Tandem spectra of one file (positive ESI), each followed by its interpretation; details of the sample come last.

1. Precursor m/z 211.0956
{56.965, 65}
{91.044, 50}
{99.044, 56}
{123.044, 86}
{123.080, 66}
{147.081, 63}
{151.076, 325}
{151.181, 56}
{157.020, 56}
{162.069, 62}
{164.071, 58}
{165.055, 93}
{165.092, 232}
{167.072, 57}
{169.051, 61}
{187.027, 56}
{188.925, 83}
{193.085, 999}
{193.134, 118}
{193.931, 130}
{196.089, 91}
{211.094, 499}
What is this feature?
Best ion formula, uncertain: C11H15O4+. This scan alone may not settle the call. Observed at 1.6 min.
Annotated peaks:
m/z 99.044 C5H7O2+
m/z 123.044 C7H7O2+ loss of C4H8O2
m/z 123.080 C8H11O+ loss of C3H4O3
m/z 147.081 C10H11O+ loss of CH2O2 + H2O
m/z 151.076 C9H11O2+ loss of C2H4O2
m/z 165.055 C9H9O3+ loss of C2H6O
m/z 165.092 C10H13O2+ loss of CH2O2
m/z 167.072 C9H11O3+ loss of C2H4O
m/z 169.051 C8H9O4+ loss of C3H6
m/z 193.085 C11H13O3+ loss of H2O

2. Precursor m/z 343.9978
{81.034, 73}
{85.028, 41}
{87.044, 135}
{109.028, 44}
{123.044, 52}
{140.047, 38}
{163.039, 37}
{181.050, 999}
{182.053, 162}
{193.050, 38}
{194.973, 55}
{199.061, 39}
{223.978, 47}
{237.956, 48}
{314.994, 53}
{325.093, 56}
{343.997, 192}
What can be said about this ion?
By mass alone: 123.044 C7H7O2+, 87.044 C4H7O2+, 81.034 C5H5O+. Observed at 1.7 min.

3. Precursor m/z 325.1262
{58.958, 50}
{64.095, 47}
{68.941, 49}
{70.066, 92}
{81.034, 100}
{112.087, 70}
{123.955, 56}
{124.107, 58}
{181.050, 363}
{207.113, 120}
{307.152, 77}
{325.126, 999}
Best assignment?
By mass alone: 81.034 C5H5O+, 70.066 C4H8N+. Possible markers: 70.066 (proline immonium). Observed at 1.7 min.

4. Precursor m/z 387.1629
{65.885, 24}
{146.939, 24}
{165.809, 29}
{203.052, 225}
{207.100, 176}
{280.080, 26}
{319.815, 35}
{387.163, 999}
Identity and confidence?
Best ion formula, uncertain: C16H28NaO9+. Observed at 1.7 min.
Annotated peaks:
m/z 203.052 C6H12NaO6+
m/z 207.100 C10H16NaO3+
m/z 387.163 C16H28NaO9+ precursor

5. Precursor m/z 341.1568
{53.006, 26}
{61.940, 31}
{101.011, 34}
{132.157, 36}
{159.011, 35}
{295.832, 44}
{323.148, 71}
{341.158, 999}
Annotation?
Best ion formula, uncertain: C15H26NaO7+. This scan alone may not settle the call. Observed at 1.7 min.

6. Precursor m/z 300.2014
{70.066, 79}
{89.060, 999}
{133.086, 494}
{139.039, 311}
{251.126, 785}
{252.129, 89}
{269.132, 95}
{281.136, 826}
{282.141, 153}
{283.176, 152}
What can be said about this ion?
Likely Hexaethylene glycol, OCCOCCOCCOCCOCCOCCO (C12H26O7, [M+NH4]+). Observed at 1.7 min.
Ranked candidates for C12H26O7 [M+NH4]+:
Hexaethylene glycol, OCCOCCOCCOCCOCCOCCO 80%
none of these 20%
Annotated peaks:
m/z 89.060 C4H9O2+ (*CCOCCO)
m/z 133.086 C6H13O3+ (*CCOCCOCCO)
m/z 139.039 C7H7O3+
m/z 283.176 C12H27O7+ loss of NH3

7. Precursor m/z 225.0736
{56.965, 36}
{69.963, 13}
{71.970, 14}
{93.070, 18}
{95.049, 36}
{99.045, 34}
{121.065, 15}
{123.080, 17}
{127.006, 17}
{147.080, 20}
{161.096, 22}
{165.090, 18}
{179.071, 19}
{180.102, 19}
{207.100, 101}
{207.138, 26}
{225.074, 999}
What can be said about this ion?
Best ion formula, uncertain: C9H14NaO5+. Another ion of the same compound would help confirm this. Observed at 1.8 min.

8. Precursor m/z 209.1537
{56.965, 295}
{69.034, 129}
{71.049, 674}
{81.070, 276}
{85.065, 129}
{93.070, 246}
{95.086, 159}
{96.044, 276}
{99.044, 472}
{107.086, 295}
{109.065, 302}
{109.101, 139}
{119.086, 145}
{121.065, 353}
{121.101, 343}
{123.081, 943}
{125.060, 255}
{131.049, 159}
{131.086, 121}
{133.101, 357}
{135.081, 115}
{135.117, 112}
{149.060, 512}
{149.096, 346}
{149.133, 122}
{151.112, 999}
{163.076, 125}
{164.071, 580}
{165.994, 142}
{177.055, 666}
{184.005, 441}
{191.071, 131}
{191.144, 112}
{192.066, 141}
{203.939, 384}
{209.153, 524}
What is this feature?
C13H21O2+; most likely C13H20O2 as [M+H]+. No structure assigned. Observed at 1.8 min.
Annotated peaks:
m/z 69.034 C4H5O+
m/z 71.049 C4H7O+
m/z 81.070 C6H9+
m/z 85.065 C5H9O+
m/z 93.070 C7H9+
m/z 95.086 C7H11+
m/z 99.044 C5H7O2+
m/z 107.086 C8H11+
m/z 109.065 C7H9O+
m/z 109.101 C8H13+
m/z 119.086 C9H11+ loss of C4H10O2
m/z 121.065 C8H9O+ loss of C5H12O
m/z 121.101 C9H13+ loss of C4H8O2
m/z 123.081 C8H11O+ loss of C5H10O
m/z 125.060 C7H9O2+ loss of C6H12
m/z 131.086 C10H11+ loss of C3H10O2
m/z 133.101 C10H13+ loss of C3H8O2
m/z 135.081 C9H11O+ loss of C4H10O
m/z 135.117 C10H15+ loss of C3H6O2
m/z 149.096 C10H13O+ loss of C3H8O
m/z 149.133 C11H17+ loss of C2H4O2
m/z 151.112 C10H15O+ loss of C3H6O
m/z 191.144 C13H19O+ loss of H2O
m/z 209.153 C13H21O2+ precursor

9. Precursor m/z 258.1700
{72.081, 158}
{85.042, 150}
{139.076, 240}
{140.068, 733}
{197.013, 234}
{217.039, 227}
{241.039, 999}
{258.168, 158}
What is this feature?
Best ion formula, uncertain: C13H24NO4+. Observed at 1.8 min.

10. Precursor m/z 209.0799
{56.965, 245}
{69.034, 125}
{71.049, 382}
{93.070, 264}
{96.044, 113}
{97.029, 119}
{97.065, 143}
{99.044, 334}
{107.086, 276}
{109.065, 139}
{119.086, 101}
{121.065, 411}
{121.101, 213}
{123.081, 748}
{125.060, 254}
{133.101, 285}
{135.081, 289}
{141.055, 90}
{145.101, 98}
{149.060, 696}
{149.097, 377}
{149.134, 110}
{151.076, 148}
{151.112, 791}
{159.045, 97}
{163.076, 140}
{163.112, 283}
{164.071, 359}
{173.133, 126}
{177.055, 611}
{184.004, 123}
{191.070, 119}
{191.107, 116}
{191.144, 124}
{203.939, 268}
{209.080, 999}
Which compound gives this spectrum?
Best ion formula, uncertain: C11H13O4+. This scan alone may not settle the call. Observed at 1.8 min.
Ranked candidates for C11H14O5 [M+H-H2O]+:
Genipin, COC(=O)C1=COC(O)C2C(CO)=CCC12 20%
COC(=O)C1=COC(O)C2C(OC)=CCC12 3%
none of these 77%
Annotated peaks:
m/z 69.034 C4H5O+
m/z 71.049 C4H7O+
m/z 93.070 C7H9+
m/z 97.029 C5H5O2+
m/z 97.065 C6H9O+
m/z 99.044 C5H7O2+
m/z 107.086 C8H11+
m/z 109.065 C7H9O+
m/z 119.086 C9H11+ loss of C2H2O4
m/z 121.065 C8H9O+ loss of C3H4O3
m/z 121.101 C9H13+ loss of C2O4
m/z 123.081 C8H11O+ loss of C3H2O3
m/z 125.060 C7H9O2+ loss of C4H4O2
m/z 135.081 C9H11O+ loss of C2H2O3
m/z 141.055 C7H9O3+ loss of C4H4O
m/z 149.060 C9H9O2+ loss of C2H4O2
m/z 151.076 C9H11O2+ loss of C2H2O2
m/z 159.045 C10H7O2+ loss of CH6O2
m/z 163.076 C10H11O2+ loss of CH2O2
m/z 177.055 C10H9O3+ loss of CH4O
m/z 191.070 C11H11O3+ loss of H2O
m/z 209.080 C11H13O4+ precursor

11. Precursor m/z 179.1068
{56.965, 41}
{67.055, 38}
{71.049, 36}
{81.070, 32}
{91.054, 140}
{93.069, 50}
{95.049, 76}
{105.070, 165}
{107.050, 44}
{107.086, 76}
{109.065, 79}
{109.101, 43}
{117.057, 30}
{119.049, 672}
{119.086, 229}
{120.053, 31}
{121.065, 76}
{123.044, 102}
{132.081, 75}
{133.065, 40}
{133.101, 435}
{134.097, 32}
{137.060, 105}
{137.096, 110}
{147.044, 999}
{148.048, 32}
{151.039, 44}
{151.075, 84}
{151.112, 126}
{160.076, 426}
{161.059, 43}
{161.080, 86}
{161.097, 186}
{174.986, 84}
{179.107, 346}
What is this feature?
The ion is C11H15O2+. Observed at 1.8 min.
Annotated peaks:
m/z 91.054 C7H7+ loss of C4H8O2
m/z 93.069 C7H9+ loss of C4H6O2
m/z 95.049 C6H7O+ loss of C5H8O
m/z 105.070 C8H9+ loss of C3H6O2
m/z 107.050 C7H7O+ loss of C4H8O
m/z 107.086 C8H11+ loss of C3H4O2
m/z 109.065 C7H9O+ loss of C4H6O
m/z 109.101 C8H13+ loss of C3H2O2
m/z 119.049 C8H7O+ loss of C3H8O
m/z 119.086 C9H11+ loss of C2H4O2
m/z 121.065 C8H9O+ loss of C3H6O
m/z 123.044 C7H7O2+ loss of C4H8
m/z 133.065 C9H9O+ loss of C2H6O
m/z 133.101 C10H13+ loss of CH2O2
m/z 137.060 C8H9O2+ loss of C3H6
m/z 137.096 C9H13O+ loss of C2H2O
m/z 151.075 C9H11O2+ loss of C2H4
m/z 151.112 C10H15O+ loss of CO
m/z 161.097 C11H13O+ loss of H2O
m/z 179.107 C11H15O2+ precursor

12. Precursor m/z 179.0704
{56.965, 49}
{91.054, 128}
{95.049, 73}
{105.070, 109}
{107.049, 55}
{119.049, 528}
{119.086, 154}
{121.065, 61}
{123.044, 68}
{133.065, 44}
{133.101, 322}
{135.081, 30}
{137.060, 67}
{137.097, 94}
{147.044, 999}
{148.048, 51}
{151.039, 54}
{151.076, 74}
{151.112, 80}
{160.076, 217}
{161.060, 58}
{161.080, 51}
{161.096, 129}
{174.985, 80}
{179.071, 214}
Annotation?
Tentatively Methyl 4-hydroxycinnamate, COC(=O)C=Cc1ccc(O)cc1 or a related isomer (C10H10O3, [M+H]+). Observed at 1.9 min.
Ranked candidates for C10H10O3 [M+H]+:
Methyl 4-hydroxycinnamate, COC(=O)C=Cc1ccc(O)cc1 39%
Coniferyl aldehyde, COc1cc(C=CC=O)ccc1O 7%
none of these 54%
Annotated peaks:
m/z 91.054 C7H7+ loss of C3H4O3
m/z 95.049 C6H7O+ loss of C4H4O2
m/z 105.070 C8H9+ loss of C2H2O3
m/z 107.049 C7H7O+ loss of C3H4O2
m/z 119.049 C8H7O+ loss of C2H4O2
m/z 121.065 C8H9O+ loss of C2H2O2
m/z 123.044 C7H7O2+ loss of C3H4O
m/z 133.065 C9H9O+ loss of CH2O2
m/z 137.060 C8H9O2+ loss of C2H2O
m/z 147.044 C9H7O2+ loss of CH4O
m/z 151.039 C8H7O3+ loss of C2H4
m/z 151.076 C9H11O2+ loss of CO
m/z 161.060 C10H9O2+ loss of H2O
m/z 179.071 C10H11O3+ precursor

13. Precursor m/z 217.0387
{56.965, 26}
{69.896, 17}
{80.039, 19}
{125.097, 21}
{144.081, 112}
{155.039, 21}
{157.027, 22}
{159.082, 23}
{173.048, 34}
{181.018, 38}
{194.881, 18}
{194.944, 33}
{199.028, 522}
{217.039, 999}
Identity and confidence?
Likely metal adduct ion. Observed at 1.9 min.

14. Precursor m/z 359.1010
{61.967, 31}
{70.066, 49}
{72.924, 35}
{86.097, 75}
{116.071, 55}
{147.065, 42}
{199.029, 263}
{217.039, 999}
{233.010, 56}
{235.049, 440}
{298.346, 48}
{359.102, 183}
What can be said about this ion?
By mass alone: 116.071 C5H10NO2+, 86.097 C5H12N+. Observed at 1.9 min.

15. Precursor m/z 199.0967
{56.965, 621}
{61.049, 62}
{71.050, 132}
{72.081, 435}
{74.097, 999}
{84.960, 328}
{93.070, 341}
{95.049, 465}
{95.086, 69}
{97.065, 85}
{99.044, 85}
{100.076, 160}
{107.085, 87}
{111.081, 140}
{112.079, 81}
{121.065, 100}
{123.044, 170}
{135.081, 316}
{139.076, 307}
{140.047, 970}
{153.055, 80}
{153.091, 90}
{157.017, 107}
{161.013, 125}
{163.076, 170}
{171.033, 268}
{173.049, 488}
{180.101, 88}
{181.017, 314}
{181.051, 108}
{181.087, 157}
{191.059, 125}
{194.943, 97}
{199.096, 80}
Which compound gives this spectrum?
The ion is C10H15O4+. This scan alone may not settle the call. Observed at 1.9 min.

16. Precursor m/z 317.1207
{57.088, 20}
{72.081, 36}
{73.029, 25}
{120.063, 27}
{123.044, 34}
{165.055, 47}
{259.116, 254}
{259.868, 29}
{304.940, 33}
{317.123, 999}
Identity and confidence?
Best ion formula, uncertain: C12H22NaO8+. Class: Carboxylic acids and derivatives. Observed at 1.9 min.
Annotated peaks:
m/z 73.029 C3H5O2+
m/z 123.044 C7H7O2+
m/z 165.055 C9H9O3+
m/z 259.116 C10H20NaO6+ loss of C2H2O2
m/z 317.123 C12H22NaO8+ precursor

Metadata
Species: Homo sapiens
MS platform: Q Exactive
Preparation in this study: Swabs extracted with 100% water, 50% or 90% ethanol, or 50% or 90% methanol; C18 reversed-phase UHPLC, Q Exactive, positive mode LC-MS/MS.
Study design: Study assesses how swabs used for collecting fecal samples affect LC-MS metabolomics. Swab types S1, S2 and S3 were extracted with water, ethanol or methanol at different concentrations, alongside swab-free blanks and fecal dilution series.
This injection: extract: 90% ethanol; swab type: S2; material: feces; method: C18 RP-UHPLC Q Exactive positive
Data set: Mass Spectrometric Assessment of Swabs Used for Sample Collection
